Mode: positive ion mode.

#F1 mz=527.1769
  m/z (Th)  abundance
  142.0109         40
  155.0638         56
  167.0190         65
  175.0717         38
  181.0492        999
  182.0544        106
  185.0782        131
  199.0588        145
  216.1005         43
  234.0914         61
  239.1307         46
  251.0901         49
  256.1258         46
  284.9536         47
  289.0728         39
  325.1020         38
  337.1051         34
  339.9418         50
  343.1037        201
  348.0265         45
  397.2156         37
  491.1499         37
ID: Ion formula probably C24H31O13+. Elutes at 207 s.
Ranked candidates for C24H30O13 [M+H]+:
- 14% COc1cc(C(=O)OCC2OC(Oc3cc(OC)c(OC)c(OC)c3)C(O)C(O)C2O)cc(OC)c1O
- 86% something else
Annotated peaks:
- 343.1037 C15H19O9+
- 251.0901 C13H15O5+
- 199.0588 C9H11O5+
- 181.0492 C9H9O4+
- 167.0190 C4H7O7+

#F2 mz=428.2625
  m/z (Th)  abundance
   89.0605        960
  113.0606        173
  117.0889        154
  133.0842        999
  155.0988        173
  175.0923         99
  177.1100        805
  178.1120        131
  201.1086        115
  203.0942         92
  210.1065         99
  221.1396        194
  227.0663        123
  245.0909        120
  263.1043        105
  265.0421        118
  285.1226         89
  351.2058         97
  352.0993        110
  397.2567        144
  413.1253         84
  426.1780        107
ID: Ion formula probably C22H38NO7+. This scan alone may not settle the call. Much of the strong signal is not assigned to this ion. Elutes at 207 s.

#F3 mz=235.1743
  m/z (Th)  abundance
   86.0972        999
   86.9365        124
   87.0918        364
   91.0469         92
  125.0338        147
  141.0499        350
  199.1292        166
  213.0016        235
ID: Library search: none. Formula: undetermined. Elutes at 213 s.

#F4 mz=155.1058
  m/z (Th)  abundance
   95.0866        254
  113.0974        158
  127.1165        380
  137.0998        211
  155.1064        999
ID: Likely formula C9H14O2 ([M+H]+, ion C9H15O2+). Elutes at 220 s.

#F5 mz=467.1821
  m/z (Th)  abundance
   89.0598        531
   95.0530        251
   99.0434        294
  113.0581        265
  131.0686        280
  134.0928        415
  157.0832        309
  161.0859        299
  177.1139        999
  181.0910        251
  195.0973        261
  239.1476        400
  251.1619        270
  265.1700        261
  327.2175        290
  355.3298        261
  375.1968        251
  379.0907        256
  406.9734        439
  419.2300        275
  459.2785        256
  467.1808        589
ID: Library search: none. Formula: undetermined. Small ions: 89.0598 C4H9O2+. Commonly read as 89.0598 (polyethylene glycol unit), though other structures fit. Elutes at 220 s.

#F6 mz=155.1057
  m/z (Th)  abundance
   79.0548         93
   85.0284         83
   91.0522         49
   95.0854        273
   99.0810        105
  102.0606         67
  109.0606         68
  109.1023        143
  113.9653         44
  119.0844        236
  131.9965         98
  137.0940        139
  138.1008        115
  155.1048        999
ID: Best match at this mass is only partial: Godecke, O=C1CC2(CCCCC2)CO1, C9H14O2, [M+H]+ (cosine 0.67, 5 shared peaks). Ranked ion formulas (unconfirmed): C9H15O2+ (score 0.89, explains 54%). Under C9H15O2+: assigned ions: 119.0844 C9H11+, 109.1023 C8H13+, 99.0810 C6H11O+, 95.0854 C7H11+, 85.0284 C4H5O2+, 79.0548 C6H7+. Precursor loses H2O to 137.0940, 2 H2O to 119.0844, C2H4O2 to 95.0854. Elutes at 221 s.

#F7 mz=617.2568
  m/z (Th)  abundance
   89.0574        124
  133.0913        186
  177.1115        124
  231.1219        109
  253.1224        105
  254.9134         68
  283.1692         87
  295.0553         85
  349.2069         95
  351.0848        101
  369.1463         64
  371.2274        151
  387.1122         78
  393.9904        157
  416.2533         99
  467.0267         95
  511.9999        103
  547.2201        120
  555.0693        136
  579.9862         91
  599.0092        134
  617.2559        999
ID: Ion formula probably C30H42NaO12+. This scan alone may not settle the call. Elutes at 225 s.

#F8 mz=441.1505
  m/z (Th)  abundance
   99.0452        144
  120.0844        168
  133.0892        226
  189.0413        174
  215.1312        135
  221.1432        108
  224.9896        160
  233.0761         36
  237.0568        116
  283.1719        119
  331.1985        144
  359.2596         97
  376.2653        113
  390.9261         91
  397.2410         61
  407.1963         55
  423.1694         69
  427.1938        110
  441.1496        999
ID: Ion formula probably C22H26NaO8+. This scan alone may not settle the call. Elutes at 228 s.

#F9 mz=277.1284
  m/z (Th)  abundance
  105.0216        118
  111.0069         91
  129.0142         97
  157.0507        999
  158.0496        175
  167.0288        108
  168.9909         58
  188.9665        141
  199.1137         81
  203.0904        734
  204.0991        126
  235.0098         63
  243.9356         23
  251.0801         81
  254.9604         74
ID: Composition C12H21O7+; not identified further. This scan alone may not settle the call. Elutes at 233 s.

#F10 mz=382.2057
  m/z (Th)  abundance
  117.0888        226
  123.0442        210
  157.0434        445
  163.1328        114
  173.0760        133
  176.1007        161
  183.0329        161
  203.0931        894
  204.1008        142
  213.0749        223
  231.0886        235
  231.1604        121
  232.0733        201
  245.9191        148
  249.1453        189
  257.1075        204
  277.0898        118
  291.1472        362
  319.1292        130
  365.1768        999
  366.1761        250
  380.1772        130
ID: Composition C16H32NO9+; not identified further. This scan alone may not settle the call. Elutes at 243 s.

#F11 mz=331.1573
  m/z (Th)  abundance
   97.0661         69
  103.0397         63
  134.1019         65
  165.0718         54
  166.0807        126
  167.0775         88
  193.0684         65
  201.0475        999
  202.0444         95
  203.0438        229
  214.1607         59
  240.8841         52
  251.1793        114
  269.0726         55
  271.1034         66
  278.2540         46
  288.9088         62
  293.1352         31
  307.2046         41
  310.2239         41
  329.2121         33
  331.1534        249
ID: Likely formula C19H23ClN2O ([M+H]+, ion C19H24ClN2O+). This scan alone may not settle the call. Elutes at 245 s.
Ranked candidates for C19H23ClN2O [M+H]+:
- 12% 2-[4-[(4-chlorophenyl)-phenylmethyl]piperazin-1-yl]ethanol, OCCN1CCN(C(c2ccccc2)c2ccc(Cl)cc2)CC1
- 3% 1-[4-[(4-chlorophenyl)-phenylmethyl]piperazin-1-yl]ethanol, CC(O)N1CCN(C(c2ccccc2)c2ccc(Cl)cc2)CC1
- 85% something else
Annotated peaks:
- 331.1534 precursor
- 251.1793 C19H23+
- 201.0475 C13H10Cl+

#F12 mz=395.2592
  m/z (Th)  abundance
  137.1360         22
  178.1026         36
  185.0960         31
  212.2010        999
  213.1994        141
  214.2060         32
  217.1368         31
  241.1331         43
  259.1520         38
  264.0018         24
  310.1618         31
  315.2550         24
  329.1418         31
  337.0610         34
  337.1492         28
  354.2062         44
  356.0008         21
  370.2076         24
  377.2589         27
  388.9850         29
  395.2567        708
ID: Ion formula probably C18H39N2O5S+. This scan alone may not settle the call. Elutes at 245 s.
Ranked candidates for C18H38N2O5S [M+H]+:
- 23% CCCCCCCCCC(=O)NCCC[N+](C)(C)CC(O)CS(=O)(=O)[O-]
- 77% something else
Annotated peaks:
- 395.2567 precursor
- 212.2010 C13H26NO+

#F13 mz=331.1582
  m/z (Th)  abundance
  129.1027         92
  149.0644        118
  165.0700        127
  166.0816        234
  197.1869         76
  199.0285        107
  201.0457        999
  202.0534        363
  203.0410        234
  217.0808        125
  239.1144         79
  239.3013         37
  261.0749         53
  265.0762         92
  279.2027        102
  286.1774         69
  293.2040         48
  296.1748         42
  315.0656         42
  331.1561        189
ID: Likely formula C19H23ClN2O ([M+H]+, ion C19H24ClN2O+). This scan alone may not settle the call. Elutes at 246 s.
Ranked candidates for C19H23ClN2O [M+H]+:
- 12% 2-[4-[(4-chlorophenyl)-phenylmethyl]piperazin-1-yl]ethanol, OCCN1CCN(C(c2ccccc2)c2ccc(Cl)cc2)CC1
- 3% 1-[4-[(4-chlorophenyl)-phenylmethyl]piperazin-1-yl]ethanol, CC(O)N1CCN(C(c2ccccc2)c2ccc(Cl)cc2)CC1
- 85% something else
Annotated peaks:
- 331.1561 precursor
- 202.0534 C13H11Cl+•
- 201.0457 C13H10Cl+
- 165.0700 C13H9+
- 129.1027 C6H13N2O+

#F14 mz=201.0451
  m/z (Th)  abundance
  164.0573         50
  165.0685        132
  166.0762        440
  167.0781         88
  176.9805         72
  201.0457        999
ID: Ion formula probably C13H10Cl+. Elutes at 246 s.
Ranked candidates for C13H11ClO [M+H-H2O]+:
- 30% 4-Chlorobenzhydrol, OC(c1ccccc1)c1ccc(Cl)cc1
- 70% something else
Annotated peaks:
- 201.0457 precursor
- 166.0762 C13H10+•
- 165.0685 C13H9+

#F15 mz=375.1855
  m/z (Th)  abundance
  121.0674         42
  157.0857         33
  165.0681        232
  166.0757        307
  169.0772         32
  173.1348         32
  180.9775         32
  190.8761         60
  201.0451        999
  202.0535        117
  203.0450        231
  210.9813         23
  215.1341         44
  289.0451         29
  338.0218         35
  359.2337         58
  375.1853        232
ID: Ion formula probably C21H28ClN2O2+. This scan alone may not settle the call. Elutes at 247 s.

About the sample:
Source: Homo sapiens
Acquired on: maXis
Preparation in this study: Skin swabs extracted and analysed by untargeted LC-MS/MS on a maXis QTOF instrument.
Clinical group: psoriasis
Material: skin swab
Title: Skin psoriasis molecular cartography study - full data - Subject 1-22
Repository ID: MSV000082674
